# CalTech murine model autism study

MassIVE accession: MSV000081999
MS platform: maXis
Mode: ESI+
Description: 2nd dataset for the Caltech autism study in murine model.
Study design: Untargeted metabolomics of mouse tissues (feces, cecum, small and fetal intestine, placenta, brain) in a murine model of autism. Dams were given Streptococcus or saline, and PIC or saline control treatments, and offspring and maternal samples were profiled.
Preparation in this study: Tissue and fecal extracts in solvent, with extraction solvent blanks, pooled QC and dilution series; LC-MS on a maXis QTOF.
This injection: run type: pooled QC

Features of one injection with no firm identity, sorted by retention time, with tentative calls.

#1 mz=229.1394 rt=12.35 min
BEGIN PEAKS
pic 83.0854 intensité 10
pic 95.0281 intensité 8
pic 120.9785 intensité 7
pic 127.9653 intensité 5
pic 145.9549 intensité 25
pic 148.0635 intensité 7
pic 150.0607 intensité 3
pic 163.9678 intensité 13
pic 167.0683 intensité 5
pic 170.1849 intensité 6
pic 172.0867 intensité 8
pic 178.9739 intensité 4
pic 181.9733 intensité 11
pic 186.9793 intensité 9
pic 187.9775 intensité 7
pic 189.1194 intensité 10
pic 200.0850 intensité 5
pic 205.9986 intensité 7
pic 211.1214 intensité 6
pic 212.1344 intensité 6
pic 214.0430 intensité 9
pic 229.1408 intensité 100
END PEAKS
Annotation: No annotation.

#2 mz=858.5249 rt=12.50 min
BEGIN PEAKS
pic 86.0973 intensité 5
pic 87.0446 intensité 11 [C4H7O2+]
pic 115.0761 intensité 5 [C6H11O2+]
pic 120.9650 intensité 7
pic 171.1171 intensité 6 [C13H15+]
pic 173.1213 intensité 6
pic 184.0756 intensité 8 [C12H10NO+]
pic 200.0341 intensité 6 [C11H6NO3+]
pic 207.9991 intensité 86
pic 213.1602 intensité 6
pic 279.0659 intensité 6 [C17H11O4+]
pic 305.9794 intensité 40
pic 306.9065 intensité 5
pic 307.9778 intensité 6 [C6H8NNaO10P+]
pic 311.0670 intensité 6
pic 395.2314 intensité 9 [C20H37NaO4P+]
pic 447.2932 intensité 9
pic 478.3315 intensité 11 [C31H44NO3+]
pic 488.3324 intensité 5
pic 540.3405 intensité 6 [C27H52NNaO6P+]
pic 549.4788 intensité 11
pic 621.3118 intensité 6
pic 621.8898 intensité 5
pic 652.5432 intensité 14
pic 669.4435 intensité 6
pic 673.5222 intensité 23
pic 674.5109 intensité 12
pic 675.5242 intensité 6
pic 771.5086 intensité 7
pic 772.5037 intensité 6
pic 854.4644 intensité 24
pic 855.4604 intensité 15
pic 856.4286 intensité 5
pic 856.4693 intensité 9
pic 856.6104 intensité 11
pic 858.5256 intensité 100 [precursor]
END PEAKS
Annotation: Likely the lipid PS 40:6 (C46H78NO10P, [M+Na]+). (p = 0.74)

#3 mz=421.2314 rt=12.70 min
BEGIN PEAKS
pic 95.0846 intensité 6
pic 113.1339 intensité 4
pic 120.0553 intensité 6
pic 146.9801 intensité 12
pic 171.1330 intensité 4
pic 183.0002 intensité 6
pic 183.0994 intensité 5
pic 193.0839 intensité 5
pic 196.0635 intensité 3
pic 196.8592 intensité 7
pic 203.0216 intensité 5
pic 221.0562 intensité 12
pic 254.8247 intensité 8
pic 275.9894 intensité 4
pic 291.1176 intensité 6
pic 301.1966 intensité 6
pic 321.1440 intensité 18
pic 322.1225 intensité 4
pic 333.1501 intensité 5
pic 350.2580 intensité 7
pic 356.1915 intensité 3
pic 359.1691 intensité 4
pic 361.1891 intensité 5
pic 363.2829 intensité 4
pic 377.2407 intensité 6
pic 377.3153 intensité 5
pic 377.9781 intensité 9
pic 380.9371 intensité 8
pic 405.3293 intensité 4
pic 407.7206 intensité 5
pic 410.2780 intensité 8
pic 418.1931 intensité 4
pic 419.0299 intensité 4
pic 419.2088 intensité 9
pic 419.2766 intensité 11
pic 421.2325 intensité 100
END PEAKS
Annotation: [M+Na]+ of C18H39O7P; best candidate, uncertain: Tri(butoxyethyl)phosphate, CCCCOCCOP(=O)(OCCOCCCC)OCCOCCCC.

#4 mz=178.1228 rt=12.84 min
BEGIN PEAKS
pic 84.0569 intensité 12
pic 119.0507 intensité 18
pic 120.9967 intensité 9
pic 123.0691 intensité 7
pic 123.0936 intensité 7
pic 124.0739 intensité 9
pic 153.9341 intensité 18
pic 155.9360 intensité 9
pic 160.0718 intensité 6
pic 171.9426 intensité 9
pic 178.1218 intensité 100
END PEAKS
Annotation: Ion formula C11H16NO+; adduct and structure open. This scan alone may not settle the call.

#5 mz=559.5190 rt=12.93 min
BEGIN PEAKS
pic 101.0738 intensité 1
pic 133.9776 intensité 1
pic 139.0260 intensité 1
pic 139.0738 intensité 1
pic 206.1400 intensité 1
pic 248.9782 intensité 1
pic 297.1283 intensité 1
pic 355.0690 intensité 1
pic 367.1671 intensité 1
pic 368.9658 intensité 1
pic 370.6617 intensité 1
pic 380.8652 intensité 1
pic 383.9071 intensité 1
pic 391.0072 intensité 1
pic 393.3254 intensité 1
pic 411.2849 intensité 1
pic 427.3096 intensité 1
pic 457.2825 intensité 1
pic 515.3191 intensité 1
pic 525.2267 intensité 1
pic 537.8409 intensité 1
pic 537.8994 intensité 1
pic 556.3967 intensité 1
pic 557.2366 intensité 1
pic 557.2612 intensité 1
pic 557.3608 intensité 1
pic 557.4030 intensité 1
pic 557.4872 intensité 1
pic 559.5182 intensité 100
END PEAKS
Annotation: Ion formula C34H68N2NaO2+; adduct and structure open. This ion alone may not settle the call.

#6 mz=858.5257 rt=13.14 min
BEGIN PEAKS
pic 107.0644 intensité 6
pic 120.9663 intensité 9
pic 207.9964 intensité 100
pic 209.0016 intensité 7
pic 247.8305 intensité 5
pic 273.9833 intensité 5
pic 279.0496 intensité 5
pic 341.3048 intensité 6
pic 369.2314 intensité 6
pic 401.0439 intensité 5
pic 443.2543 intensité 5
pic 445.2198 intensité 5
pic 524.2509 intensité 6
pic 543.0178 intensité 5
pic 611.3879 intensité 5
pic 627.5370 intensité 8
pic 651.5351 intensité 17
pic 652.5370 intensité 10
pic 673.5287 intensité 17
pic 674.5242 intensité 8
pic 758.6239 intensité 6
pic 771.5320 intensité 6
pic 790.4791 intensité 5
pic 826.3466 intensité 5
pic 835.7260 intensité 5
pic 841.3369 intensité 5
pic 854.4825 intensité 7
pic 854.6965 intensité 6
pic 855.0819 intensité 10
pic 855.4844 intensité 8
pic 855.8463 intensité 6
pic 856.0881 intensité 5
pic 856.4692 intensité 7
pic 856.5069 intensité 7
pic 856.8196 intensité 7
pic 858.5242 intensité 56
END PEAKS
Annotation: Best ion formula, uncertain: C46H78NNaO10P+.

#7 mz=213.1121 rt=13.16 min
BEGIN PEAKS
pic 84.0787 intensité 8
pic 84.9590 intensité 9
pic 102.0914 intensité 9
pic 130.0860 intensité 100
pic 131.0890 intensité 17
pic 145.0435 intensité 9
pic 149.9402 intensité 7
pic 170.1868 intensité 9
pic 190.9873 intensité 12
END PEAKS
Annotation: By mass alone: 102.0914 C5H12NO+.

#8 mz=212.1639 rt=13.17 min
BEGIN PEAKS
pic 82.9422 intensité 6
pic 97.0979 intensité 9
pic 127.0172 intensité 10
pic 130.0856 intensité 100 [C6H12NO2+ loss of C6H10]
pic 153.0474 intensité 7
pic 153.1644 intensité 6 [C11H21+ loss of CHNO2]
pic 169.9520 intensité 6
pic 170.1769 intensité 10
pic 172.0936 intensité 8
pic 185.1099 intensité 7
pic 209.7928 intensité 5
pic 210.0776 intensité 6
pic 212.1661 intensité 46 [precursor]
END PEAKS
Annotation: C12H22NO2+; most likely C12H21NO2 as [M+H]+. No structure assigned. (p = 0.74)

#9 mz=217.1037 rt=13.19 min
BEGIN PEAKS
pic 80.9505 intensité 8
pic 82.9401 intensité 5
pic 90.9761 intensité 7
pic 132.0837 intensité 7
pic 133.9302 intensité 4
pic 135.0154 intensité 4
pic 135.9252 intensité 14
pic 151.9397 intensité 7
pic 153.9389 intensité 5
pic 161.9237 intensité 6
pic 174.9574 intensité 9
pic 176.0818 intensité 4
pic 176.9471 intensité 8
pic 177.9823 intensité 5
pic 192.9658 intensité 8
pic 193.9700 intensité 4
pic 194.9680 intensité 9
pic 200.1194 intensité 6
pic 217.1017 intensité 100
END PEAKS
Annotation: Likely inorganic or metal-containing ion. This scan alone may not settle the call. (p = 0.77)

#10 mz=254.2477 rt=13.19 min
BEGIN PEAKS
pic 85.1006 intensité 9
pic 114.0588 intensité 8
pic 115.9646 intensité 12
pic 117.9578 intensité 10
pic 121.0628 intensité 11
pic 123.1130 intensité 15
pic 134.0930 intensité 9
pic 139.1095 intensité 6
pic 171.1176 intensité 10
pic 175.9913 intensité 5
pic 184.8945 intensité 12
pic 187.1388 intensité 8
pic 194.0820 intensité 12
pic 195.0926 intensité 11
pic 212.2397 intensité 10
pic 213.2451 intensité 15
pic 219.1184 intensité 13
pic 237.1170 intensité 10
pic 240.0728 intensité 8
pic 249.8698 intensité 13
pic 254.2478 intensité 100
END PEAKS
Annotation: Best ion formula, uncertain: C16H32NO+. This scan alone may not settle the call.

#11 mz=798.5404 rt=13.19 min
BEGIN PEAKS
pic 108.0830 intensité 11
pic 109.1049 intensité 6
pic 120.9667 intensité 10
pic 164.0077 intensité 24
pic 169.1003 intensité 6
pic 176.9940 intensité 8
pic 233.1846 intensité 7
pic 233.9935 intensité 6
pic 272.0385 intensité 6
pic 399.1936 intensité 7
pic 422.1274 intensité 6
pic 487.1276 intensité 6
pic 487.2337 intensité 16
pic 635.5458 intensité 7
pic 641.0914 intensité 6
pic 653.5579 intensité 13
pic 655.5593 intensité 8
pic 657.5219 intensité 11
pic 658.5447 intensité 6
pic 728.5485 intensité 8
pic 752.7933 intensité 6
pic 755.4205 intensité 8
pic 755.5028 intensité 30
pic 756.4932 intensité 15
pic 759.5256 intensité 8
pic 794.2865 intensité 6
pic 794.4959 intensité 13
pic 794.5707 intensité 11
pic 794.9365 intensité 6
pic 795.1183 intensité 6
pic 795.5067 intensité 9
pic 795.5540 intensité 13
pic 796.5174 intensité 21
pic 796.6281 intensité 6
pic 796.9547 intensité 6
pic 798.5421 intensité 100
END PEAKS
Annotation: Best ion formula, uncertain: C45H78NNaO7P+. This ion alone may not settle the call.

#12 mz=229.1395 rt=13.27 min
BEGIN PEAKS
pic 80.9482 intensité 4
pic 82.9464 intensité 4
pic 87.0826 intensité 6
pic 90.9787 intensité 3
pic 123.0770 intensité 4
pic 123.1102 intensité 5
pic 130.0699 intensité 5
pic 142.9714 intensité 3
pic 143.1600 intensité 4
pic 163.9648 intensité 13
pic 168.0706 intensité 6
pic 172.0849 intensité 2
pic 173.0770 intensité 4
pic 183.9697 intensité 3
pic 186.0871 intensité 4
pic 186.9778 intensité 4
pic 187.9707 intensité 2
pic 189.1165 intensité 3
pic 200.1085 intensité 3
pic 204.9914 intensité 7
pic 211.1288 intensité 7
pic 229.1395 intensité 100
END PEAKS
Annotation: Neutral losses: H2O to 211.1288, C4H8 to 173.0770.

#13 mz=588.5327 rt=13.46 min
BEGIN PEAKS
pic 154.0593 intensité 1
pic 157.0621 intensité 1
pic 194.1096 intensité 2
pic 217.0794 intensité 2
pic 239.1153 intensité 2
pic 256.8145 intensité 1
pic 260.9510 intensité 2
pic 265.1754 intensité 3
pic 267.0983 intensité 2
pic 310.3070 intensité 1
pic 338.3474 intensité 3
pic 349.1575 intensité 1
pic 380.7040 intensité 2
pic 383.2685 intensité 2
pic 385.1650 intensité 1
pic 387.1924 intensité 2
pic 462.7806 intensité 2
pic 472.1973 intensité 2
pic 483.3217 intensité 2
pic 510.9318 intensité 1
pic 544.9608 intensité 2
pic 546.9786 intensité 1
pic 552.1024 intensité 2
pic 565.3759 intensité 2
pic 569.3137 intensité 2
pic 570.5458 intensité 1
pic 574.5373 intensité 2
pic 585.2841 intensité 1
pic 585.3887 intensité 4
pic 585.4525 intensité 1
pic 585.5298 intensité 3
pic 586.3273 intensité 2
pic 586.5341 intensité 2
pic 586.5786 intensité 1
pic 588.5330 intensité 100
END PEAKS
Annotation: Ion formula C36H71NNaO3+; adduct and structure open. This ion alone may not settle the call.

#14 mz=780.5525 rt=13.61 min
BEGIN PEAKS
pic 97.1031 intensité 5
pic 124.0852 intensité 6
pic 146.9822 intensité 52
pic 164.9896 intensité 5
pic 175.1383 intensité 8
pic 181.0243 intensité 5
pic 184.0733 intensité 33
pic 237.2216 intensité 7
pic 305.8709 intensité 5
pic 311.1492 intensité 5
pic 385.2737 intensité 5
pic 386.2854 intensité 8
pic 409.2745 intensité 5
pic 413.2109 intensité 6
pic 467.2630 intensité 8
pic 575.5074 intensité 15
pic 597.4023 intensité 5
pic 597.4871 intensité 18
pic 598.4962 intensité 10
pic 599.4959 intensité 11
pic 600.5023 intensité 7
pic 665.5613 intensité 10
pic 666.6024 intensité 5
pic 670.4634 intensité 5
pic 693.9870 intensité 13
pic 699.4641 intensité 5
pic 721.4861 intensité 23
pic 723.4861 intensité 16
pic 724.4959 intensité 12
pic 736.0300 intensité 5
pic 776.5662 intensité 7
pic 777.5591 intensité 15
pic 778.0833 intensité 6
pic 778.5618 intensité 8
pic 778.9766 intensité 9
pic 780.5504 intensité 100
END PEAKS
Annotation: Best ion formula, uncertain: C44H79NO8P+.

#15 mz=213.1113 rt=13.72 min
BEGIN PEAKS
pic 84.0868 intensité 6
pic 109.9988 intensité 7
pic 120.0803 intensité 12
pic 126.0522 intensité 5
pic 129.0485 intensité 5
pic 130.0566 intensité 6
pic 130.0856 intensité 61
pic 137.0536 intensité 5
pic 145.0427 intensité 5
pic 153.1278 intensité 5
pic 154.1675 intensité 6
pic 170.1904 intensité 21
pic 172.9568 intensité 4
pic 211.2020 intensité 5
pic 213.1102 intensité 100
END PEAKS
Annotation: By mass alone: 153.1278 C10H17O+, 120.0803 C8H10N+.

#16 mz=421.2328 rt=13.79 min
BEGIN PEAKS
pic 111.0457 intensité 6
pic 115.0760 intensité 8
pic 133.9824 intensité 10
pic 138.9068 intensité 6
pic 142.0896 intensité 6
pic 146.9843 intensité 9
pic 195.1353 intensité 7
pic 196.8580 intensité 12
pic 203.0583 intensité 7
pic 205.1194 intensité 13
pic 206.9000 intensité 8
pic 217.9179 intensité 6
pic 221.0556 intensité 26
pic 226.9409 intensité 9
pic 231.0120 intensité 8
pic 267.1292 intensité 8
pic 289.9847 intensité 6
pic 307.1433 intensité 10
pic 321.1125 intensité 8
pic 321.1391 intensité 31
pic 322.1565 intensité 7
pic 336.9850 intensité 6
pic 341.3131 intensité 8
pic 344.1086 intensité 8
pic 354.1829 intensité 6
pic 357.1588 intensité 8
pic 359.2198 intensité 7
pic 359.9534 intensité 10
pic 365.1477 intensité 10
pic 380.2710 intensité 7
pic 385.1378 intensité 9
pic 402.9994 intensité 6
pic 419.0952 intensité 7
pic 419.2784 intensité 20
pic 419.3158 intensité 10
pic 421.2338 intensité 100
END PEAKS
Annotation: Best ion formula, uncertain: C18H39NaO7P+.
